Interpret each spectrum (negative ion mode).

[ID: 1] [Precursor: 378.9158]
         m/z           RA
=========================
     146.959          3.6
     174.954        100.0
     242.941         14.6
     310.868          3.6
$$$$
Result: Reads as inorganic or metal-containing ion. (p = 0.80). RT 375 s. CE 25.

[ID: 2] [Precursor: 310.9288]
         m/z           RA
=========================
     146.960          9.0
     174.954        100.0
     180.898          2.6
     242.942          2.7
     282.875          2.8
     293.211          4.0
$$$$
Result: Reads as inorganic or metal-containing ion. (p = 0.80). RT 377 s. CE 25.

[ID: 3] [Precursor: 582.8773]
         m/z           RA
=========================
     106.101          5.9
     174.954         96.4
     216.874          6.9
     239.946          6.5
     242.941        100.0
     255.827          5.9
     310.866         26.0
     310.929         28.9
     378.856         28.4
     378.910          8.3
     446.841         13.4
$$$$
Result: Reads as inorganic or metal-containing ion. (p = 0.80). RT 378 s. CE 25.

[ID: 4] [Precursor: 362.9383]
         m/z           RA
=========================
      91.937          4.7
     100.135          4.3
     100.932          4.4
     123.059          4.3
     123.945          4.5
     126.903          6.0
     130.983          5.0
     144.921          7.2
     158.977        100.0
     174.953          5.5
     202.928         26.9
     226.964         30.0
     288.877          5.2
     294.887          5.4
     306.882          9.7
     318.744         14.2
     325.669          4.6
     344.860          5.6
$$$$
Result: Reads as inorganic or metal-containing ion. (p = 0.80). RT 373 s. CE 25.

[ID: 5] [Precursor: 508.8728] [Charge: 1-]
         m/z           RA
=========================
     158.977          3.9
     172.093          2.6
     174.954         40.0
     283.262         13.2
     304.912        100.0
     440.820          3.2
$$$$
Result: Reads as inorganic or metal-containing ion. (p = 0.80). RT 374 s. CE 25.

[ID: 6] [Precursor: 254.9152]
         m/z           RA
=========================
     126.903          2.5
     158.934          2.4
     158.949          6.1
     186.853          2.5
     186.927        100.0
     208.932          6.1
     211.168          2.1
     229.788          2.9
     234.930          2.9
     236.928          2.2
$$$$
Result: Reads as inorganic or metal-containing ion. (p = 0.80) The spectrum may be mixed. RT 373 s. CE 25.

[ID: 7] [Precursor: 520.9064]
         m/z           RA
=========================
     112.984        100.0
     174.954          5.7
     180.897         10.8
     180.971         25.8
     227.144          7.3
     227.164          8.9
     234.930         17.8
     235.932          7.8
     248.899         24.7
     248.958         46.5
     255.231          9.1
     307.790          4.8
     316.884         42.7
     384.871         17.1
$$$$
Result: Reads as inorganic or metal-containing ion. (p = 0.80). RT 376 s. CE 25.

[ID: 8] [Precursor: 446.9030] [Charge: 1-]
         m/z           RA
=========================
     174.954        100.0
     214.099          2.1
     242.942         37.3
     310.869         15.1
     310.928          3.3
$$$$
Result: Reads as inorganic or metal-containing ion. (p = 0.80). RT 374 s. CE 25.

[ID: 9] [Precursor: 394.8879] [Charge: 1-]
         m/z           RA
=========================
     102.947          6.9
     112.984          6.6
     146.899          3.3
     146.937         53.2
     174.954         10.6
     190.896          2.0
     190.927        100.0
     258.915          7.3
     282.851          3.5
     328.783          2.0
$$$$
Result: Reads as inorganic or metal-containing ion. (p = 0.80). RT 376 s. CE 25.

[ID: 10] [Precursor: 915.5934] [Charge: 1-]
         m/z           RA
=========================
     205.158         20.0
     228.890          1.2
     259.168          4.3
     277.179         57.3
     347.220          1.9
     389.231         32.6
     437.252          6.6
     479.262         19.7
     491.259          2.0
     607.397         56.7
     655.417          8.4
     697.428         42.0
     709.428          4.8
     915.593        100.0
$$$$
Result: Tentatively CC(C)(C)c1cc(CCC(=O)OCC(CO)(COC(=O)CCc2cc(C(C)(C)C)c(O)c(C(C)(C)C)c2)COC(=O)CCc2cc(C(C)(C)C)c(O)c(C(C)(C)C)c2)cc(C(C)(C)C)c1O or a related isomer (C56H84O10, [M-H]-). Likely class: Benzene and substituted derivatives. (p = 0.53). RT 376 s. CE 25.
Peak assignments: 915.593 = C56H83O10- (precursor) | 709.428 = C42H61O9- | 697.428 = C41H61O9- | 655.417 = C39H59O8- | 607.397 = C38H55O6- | 479.262 = C26H39O8- | 437.252 = C24H37O7- | 389.231 = C23H33O5- | 277.179 = C17H25O3- | 259.168 = C17H23O2- | 205.158 = C14H21O-
Ranked candidates for C56H84O10 [M-H]-: CC(C)(C)c1cc(CCC(=O)OCC(CO)(COC(=O)CCc2cc(C(C)(C)C)c(O)c(C(C)(C)C)c2)COC(=O)CCc2cc(C(C)(C)C)c(O)c(C(C)(C)C)c2)cc(C(C)(C)C)c1O 43% | something else 57%

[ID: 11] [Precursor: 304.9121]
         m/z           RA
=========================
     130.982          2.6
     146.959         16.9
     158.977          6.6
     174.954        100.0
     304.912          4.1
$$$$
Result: Reads as inorganic or metal-containing ion. A better scan would help confirm this. (p = 0.78). RT 378 s. CE 25.

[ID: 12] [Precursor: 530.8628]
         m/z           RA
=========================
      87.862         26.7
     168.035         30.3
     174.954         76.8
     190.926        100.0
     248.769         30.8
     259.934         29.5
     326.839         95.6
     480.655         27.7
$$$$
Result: Reads as inorganic or metal-containing ion. (p = 0.80). RT 376 s. CE 25.

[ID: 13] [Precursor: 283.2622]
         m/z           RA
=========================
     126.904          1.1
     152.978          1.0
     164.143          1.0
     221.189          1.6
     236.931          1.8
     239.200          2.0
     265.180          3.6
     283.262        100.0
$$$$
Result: Tentative composition C18H35O2-. A better scan would help confirm this. RT 374 s. CE 25.

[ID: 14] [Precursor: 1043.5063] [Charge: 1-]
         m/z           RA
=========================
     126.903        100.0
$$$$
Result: Tentative composition C53H79F3O15P-. This ion alone may not settle the call. Some main peaks are unassigned, so the spectrum may be mixed. RT 378 s. CE 25.

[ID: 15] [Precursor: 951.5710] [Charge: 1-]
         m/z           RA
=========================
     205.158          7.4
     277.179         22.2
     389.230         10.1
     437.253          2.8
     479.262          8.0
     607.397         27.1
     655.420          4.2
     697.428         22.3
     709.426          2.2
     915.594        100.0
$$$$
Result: Likely formula C56H84O10 ([M+Cl]-, ion C56H84ClO10-). (p = 0.82). RT 377 s. CE 25.
Peak assignments: 915.594 = C56H83O10- (loss of HCl) | 697.428 = C41H61O9- | 607.397 = C38H55O6- | 479.262 = C26H39O8- | 389.230 = C23H33O5- | 277.179 = C17H25O3- | 205.158 = C14H21O-
Ranked candidates for C56H84O10 [M+Cl]-: CC(C)(C)c1cc(CCC(=O)OCC(CO)(COC(=O)CCc2cc(C(C)(C)C)c(O)c(C(C)(C)C)c2)COC(=O)CCc2cc(C(C)(C)C)c(O)c(C(C)(C)C)c2)cc(C(C)(C)C)c1O 50% | something else 50%

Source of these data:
MS platform: Thermo Q Exactive Plus Orbitrap
Run type: pooled QC
Method: negative mode, reversed phase C18
Sample: material: Liver; chromatography: Reversed phase; ACQUITY UPLC CSH C18 (100 x 2.1mm,1.7um)
Dataset: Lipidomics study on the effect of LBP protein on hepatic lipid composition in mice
